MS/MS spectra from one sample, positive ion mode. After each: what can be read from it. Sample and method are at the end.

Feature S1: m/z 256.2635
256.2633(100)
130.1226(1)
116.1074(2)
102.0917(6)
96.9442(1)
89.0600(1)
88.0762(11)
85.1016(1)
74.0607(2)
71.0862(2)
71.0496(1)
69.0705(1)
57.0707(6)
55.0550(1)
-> Likely Palmitamide, CCCCCCCCCCCCCCCC(N)=O or a close isomer (C16H33NO, [M+H]+). Class: Fatty Acyls.
Peaks: 256.2633 C16H34NO+ precursor; 130.1226 C7H16NO+; 116.1074 C6H14NO+; 102.0917 C5H12NO+; 88.0762 C4H10NO+; 85.1016 C6H13+; 74.0607 C3H8NO+; 71.0862 C5H11+; 71.0496 C4H7O+; 69.0705 C5H9+; 57.0707 C4H9+; 55.0550 C4H7+
Ranked candidates for C16H33NO [M+H]+: Palmitamide, CCCCCCCCCCCCCCCC(N)=O (0.87); something else (0.13)

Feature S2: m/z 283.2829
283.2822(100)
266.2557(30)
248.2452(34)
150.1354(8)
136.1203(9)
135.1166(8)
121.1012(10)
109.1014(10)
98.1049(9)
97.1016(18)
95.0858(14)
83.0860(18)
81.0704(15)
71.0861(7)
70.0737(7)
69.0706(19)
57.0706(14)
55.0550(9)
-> Mass differences fit NH3 to 266.2557, H2O + NH3 to 248.2452. Small ions: 83.0860 C6H11+, 81.0704 C6H9+, 71.0861 C5H11+. No formula scored well. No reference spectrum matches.

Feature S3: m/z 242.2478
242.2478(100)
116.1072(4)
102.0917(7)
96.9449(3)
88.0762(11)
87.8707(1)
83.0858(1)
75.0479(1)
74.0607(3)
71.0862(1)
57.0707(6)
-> [M+H]+ of C15H31NO; a weak lead is Pentadecanamide, CCCCCCCCCCCCCCC(N)=O or something close to it. Class: Fatty Acyls.
Peaks: 242.2478 C15H32NO+ precursor; 116.1072 C6H14NO+; 102.0917 C5H12NO+; 88.0762 C4H10NO+; 83.0858 C6H11+; 74.0607 C3H8NO+; 71.0862 C5H11+; 57.0707 C4H9+
Ranked candidates for C15H31NO [M+H]+: Pentadecanamide, CCCCCCCCCCCCCCC(N)=O (0.29); something else (0.71)

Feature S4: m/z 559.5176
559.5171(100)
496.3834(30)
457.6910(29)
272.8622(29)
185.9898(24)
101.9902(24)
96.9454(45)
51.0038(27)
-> Composition C34H68N2NaO2+; not identified further. Another ion of the same compound would help confirm this. Much of the strong signal is not assigned to this ion.

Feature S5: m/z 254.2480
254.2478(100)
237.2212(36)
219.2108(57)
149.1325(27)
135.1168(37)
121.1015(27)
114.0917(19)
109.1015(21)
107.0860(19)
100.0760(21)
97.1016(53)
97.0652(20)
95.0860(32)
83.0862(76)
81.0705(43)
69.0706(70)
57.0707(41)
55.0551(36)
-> Likely formula C16H31NO ([M+H]+, ion C16H32NO+). Class: Fatty Acyls.
Peaks: 254.2478 C16H32NO+ precursor; 237.2212 C16H29O+; 219.2108 C16H27+; 135.1168 C10H15+; 121.1015 C9H13+; 114.0917 C6H12NO+; 109.1015 C8H13+; 107.0860 C8H11+; 100.0760 C5H10NO+; 97.1016 C7H13+; 97.0652 C6H9O+; 95.0860 C7H11+; 83.0862 C6H11+; 81.0705 C6H9+; 69.0706 C5H9+; 57.0707 C4H9+; 55.0551 C4H7+

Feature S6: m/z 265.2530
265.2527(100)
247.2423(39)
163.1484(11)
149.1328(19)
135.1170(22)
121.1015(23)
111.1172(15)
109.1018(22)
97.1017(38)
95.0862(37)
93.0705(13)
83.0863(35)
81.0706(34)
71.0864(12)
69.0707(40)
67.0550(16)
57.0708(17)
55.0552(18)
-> Composition C18H33O+; not identified further. Class: Fatty Acyls.
Peaks: 265.2527 C18H33O+ precursor; 247.2423 C18H31+; 163.1484 C12H19+; 149.1328 C11H17+; 135.1170 C10H15+; 121.1015 C9H13+; 111.1172 C8H15+; 109.1018 C8H13+; 97.1017 C7H13+; 95.0862 C7H11+; 93.0705 C7H9+; 83.0863 C6H11+; 81.0706 C6H9+; 71.0864 C5H11+; 69.0707 C5H9+; 67.0550 C5H7+; 57.0708 C4H9+; 55.0552 C4H7+

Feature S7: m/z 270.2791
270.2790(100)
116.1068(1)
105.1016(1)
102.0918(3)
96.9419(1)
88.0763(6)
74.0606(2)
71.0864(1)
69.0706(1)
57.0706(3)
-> [M+H]+ of C17H35NO; a weak lead is Heptadecanamide, CCCCCCCCCCCCCCCCC(N)=O or something close to it. Class: Fatty Acyls.
Peaks: 270.2790 C17H36NO+ precursor; 116.1068 C6H14NO+; 102.0918 C5H12NO+; 88.0763 C4H10NO+; 74.0606 C3H8NO+; 71.0864 C5H11+; 69.0706 C5H9+; 57.0706 C4H9+
Ranked candidates for C17H35NO [M+H]+: Heptadecanamide, CCCCCCCCCCCCCCCCC(N)=O (0.58); something else (0.42)

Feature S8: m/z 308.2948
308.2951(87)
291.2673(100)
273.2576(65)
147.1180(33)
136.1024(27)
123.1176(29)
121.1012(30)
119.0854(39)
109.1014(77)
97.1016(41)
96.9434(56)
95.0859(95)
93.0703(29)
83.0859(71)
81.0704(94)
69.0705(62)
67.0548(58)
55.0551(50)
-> Composition C20H38NO+; not identified further.
Peaks: 308.2951 C20H38NO+ precursor; 273.2576 C20H33+; 147.1180 C11H15+; 123.1176 C9H15+; 121.1012 C9H13+; 119.0854 C9H11+; 109.1014 C8H13+; 97.1016 C7H13+; 95.0859 C7H11+; 93.0703 C7H9+; 83.0859 C6H11+; 81.0704 C6H9+; 69.0705 C5H9+; 67.0548 C5H7+; 55.0551 C4H7+

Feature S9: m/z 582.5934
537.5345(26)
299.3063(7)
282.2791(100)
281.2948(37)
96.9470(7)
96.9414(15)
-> [M+NH4]+ of C36H72N2O2; a weak lead is N-[2-(hexadecanoylamino)ethyl]octadecanamide, CCCCCCCCCCCCCCCCCC(=O)NCCNC(=O)CCCCCCCCCCCCCCC or something close to it.
Peaks: 537.5345 C34H69N2O2+; 299.3063 C18H39N2O+; 282.2791 C18H36NO+; 281.2948 C18H37N2+
Ranked candidates for C36H72N2O2 [M+NH4]+: N-[2-(hexadecanoylamino)ethyl]octadecanamide, CCCCCCCCCCCCCCCCCC(=O)NCCNC(=O)CCCCCCCCCCCCCCC (0.62); something else (0.38)

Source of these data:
Run details: blank injection
